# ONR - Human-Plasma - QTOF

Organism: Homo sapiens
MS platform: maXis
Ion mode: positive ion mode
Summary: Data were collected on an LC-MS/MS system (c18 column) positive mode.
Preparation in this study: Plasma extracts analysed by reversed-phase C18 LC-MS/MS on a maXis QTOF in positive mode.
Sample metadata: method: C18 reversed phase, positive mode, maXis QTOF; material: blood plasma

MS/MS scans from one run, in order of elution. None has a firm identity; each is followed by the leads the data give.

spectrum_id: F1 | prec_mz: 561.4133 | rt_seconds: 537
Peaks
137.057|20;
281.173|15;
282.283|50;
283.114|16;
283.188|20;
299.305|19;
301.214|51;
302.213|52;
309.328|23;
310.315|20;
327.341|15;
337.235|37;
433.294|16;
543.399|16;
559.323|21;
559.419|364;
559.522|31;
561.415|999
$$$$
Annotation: Best ion formula, uncertain: C34H57O6+. This scan alone may not settle the call.

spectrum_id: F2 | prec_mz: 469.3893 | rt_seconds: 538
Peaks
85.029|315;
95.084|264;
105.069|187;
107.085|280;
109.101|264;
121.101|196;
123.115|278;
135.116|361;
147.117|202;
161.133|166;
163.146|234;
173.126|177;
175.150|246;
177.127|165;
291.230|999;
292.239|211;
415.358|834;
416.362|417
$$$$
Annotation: Best ion formula, uncertain: C28H53O5+. This scan alone may not settle the call.

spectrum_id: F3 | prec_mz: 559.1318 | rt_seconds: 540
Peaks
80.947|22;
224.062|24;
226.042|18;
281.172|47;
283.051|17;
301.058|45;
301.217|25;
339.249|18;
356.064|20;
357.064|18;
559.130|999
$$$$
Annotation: Reads as siloxane background ion. This scan alone may not settle the call.
